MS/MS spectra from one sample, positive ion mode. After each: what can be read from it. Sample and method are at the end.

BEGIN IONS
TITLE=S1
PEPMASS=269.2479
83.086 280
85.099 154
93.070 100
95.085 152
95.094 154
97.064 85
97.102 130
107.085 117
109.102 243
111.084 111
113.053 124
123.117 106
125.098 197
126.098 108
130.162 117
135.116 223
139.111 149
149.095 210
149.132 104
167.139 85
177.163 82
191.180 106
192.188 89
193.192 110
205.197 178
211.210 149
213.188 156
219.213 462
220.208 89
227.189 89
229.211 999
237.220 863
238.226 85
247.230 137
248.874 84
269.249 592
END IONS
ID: Composition C17H33O2+; not identified further. This scan alone may not settle the call. Retention time: 6.9 min.

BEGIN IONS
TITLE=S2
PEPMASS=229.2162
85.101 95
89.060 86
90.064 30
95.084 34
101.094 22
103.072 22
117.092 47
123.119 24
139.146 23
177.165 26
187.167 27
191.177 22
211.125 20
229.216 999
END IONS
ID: Composition C14H29O2+; not identified further. This scan alone may not settle the call. Retention time: 7.0 min.

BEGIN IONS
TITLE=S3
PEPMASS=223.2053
95.088 16
107.086 47 C8H11+
109.102 124 C8H13+
111.078 23
113.097 31 C7H13O+
121.099 58
123.038 21
123.121 49
125.129 30
135.119 32
139.114 23
205.194 282 C15H25+ loss of H2O
206.197 20
223.206 999 C15H27O+ (precursor)
END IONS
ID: Composition C15H27O+; not identified further. This scan alone may not settle the call. (p = 0.98). Retention time: 6.9 min.

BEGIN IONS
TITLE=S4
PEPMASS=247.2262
117.088 120
124.087 528
189.110 137
229.216 999 C14H29O2+ loss of H2O
230.224 294
247.228 377 C14H31O3+ (precursor)
END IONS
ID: Tentative composition C14H31O3+. This scan alone may not settle the call. (p = 0.87). Retention time: 7.0 min.

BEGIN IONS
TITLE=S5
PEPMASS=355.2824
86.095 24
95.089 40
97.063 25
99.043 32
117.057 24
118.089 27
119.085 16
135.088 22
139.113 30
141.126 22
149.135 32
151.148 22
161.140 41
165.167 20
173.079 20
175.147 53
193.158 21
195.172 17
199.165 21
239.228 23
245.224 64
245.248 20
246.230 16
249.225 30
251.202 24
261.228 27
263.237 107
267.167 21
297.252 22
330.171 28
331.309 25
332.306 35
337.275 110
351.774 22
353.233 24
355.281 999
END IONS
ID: By mass alone: 161.140 C6H17N4O+, 151.148 C11H19+, 86.095 C5H12N+. Possible markers: 86.095 (leucine or isoleucine immonium). Retention time: 7.0 min.

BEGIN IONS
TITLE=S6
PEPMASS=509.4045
85.099 23
89.060 142
90.061 26
97.103 37
99.118 28
113.133 25 C8H17+
117.093 78
127.146 41
131.069 46 C6H11O3+
133.086 582
134.090 47
135.101 25 C6H15O3+
177.113 608
178.111 20
183.210 83 C13H27+
195.132 23
221.138 166
222.147 19
227.237 95 C15H31O+
228.239 22
239.148 105 C10H23O6+
255.232 65 C16H31O2+
256.231 24
265.166 33
271.264 287 C17H35O2+
272.265 28
283.174 73 C12H27O7+
309.191 18
315.290 213 C19H39O3+
316.291 28
327.201 543 C14H31O8+
328.205 47
421.355 34 C23H49O6+ loss of C4H8O2
465.381 38 C25H53O7+ loss of C2H4O
507.325 25
509.404 999 C27H57O8+ (precursor)
END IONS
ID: C27H57O8+; most likely C27H56O8 as [M+H]+. No structure assigned. (p = 0.87). Retention time: 7.0 min.
Candidates for C27H56O8 [M+H]+, with the chance of each: 0.27 CCCCCCCCCCCCCOCCOCCOCCOCCOCCOCCOCCO; 0.11 CC(C)CCCCCCCCCCOCCOCCOCCOCCOCCOCCOCCO; 0.62 none of these

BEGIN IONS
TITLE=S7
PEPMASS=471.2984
89.060 63 C4H9O2+
97.101 14
105.072 15
107.079 25
108.091 13
130.086 17
133.086 64 C6H13O3+
135.114 10
151.112 15
153.064 11
174.136 11
177.111 61 C8H17O4+
179.143 10
195.123 298 C8H19O5+
196.124 45
217.199 11
221.155 12
224.217 19
241.208 14
243.175 11
245.121 10
257.155 10
275.074 16
282.283 13
286.279 12
349.172 10
390.013 10
391.342 999 C22H47O5+ loss of SO3
392.343 267
393.345 31
397.268 13
439.316 11
453.325 11
468.341 11
469.251 12
END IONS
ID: Likely CCCCCCCCCCCCCCOCCOCCOCCOCCOS(=O)(=O)O or a close isomer (C22H46O8S, [M+H]+). Likely class: Organic sulfuric acids and derivatives. (p = 0.71). Retention time: 6.9 min.
Candidates for C22H46O8S [M+H]+, with the chance of each: 0.71 CCCCCCCCCCCCCCOCCOCCOCCOCCOS(=O)(=O)O; 0.29 none of these

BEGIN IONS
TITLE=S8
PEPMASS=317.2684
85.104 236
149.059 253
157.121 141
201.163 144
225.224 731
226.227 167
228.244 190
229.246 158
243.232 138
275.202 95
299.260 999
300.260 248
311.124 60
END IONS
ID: Composition C18H37O4+; not identified further. This scan alone may not settle the call. Retention time: 6.9 min.

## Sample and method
Species: Homo sapiens
Instrument: maXis
Preparation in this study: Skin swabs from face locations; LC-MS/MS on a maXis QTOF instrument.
Sample metadata: treatment: Colgate facial cleanser; time: day 14, 88 hours after use; material: facial skin swab
Study: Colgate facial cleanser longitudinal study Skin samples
Keywords: Facial cleanser, skin, temporal
Accession: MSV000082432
